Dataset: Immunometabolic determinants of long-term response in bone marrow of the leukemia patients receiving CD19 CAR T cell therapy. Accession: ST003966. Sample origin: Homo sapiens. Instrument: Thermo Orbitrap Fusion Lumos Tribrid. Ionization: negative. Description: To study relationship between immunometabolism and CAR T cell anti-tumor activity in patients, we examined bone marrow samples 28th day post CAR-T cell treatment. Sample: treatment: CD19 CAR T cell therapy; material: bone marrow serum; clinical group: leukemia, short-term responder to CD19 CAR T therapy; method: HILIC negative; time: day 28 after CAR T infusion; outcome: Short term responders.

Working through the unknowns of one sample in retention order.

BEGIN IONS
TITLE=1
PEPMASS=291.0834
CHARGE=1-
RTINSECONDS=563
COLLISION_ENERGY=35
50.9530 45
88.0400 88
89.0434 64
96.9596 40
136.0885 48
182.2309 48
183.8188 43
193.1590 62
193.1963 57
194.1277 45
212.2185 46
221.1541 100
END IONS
Composition C10H15N2O8-; not identified further. This scan alone may not settle the call. Much of the strong signal is not assigned to this ion.

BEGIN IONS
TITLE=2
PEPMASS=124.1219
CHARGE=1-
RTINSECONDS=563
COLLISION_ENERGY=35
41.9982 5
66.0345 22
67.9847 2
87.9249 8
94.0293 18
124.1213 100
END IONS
No confident match or formula.

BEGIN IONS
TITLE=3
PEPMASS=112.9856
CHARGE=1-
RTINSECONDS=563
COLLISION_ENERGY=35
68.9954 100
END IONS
Likely Trifluoroacetic acid, O=C(O)C(F)(F)F (C2HF3O2, [M-H]-). This scan alone may not settle the call.
Peaks: 68.9954 CF3- (CO2 lost)
Chance of each structure for C2HF3O2 [M-H]-: 0.77 Trifluoroacetic acid, O=C(O)C(F)(F)F; 0.23 something else

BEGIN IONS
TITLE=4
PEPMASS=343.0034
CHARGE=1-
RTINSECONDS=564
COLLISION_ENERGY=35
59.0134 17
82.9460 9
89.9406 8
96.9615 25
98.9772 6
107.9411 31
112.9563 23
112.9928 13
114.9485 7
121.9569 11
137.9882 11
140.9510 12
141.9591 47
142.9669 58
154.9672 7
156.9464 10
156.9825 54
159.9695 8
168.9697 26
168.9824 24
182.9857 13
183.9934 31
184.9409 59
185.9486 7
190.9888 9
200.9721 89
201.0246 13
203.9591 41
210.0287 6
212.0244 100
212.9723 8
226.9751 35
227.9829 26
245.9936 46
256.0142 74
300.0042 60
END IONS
Likely inorganic or metal-containing ion.

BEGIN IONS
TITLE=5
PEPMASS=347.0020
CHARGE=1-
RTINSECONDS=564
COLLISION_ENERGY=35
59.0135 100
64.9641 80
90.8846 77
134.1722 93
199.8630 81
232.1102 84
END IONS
Likely inorganic or metal-containing ion. This scan alone may not settle the call.

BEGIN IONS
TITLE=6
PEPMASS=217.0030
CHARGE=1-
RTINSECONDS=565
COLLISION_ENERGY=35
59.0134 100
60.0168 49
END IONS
Likely inorganic or metal-containing ion. This scan alone may not settle the call.

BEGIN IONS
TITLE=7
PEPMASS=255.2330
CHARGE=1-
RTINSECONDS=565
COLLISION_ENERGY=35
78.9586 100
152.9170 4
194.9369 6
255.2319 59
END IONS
Best ion formula, uncertain: C16H31O2-. Much of the strong signal is not assigned to this ion.

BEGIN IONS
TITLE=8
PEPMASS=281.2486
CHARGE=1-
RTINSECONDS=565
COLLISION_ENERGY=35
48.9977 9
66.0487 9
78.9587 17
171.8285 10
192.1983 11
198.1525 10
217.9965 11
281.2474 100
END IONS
Best ion formula, uncertain: C18H33O2-.
